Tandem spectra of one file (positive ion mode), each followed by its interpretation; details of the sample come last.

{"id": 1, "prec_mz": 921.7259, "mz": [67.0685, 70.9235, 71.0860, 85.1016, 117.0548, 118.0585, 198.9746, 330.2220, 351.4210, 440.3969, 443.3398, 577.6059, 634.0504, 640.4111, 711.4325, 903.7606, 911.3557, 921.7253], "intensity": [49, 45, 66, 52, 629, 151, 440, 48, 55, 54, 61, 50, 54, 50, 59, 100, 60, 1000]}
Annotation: Small ions: 117.0548 C5H9O3+, 85.1016 C6H13+, 71.0860 C5H11+. tR 31.0 min.

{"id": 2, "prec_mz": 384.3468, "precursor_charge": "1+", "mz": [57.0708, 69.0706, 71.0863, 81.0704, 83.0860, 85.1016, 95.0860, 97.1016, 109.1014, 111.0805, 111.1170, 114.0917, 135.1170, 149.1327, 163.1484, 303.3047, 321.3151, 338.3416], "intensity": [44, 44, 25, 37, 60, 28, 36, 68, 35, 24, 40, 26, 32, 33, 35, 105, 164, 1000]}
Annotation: Ion formula C23H46NO3+; adduct and structure open. tR 31.0 min.

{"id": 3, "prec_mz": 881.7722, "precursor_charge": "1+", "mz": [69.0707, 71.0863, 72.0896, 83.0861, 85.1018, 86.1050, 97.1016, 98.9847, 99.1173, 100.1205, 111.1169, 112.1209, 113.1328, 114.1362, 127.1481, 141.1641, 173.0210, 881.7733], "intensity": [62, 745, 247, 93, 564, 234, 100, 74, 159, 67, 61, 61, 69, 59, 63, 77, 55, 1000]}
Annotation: Small ions: 141.1641 C10H21+, 113.1328 C8H17+, 111.1169 C8H15+, 99.1173 C7H15+, 97.1016 C7H13+, 85.1018 C6H13+, 83.0861 C6H11+, 71.0863 C5H11+, 69.0707 C5H9+. tR 30.9 min.

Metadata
Source: Natronolimnobius innermongolicus
Mass spectrometer: Q Exactive
Study design: Intact polar lipids of haloarchaea isolated from hypersaline lakes were profiled by LC-MS/MS. Each species or strain was run once, so the design compares organisms without replicates.
Run details: strain: JCM 12255; material: archaeal cells, intact polar lipids
Project: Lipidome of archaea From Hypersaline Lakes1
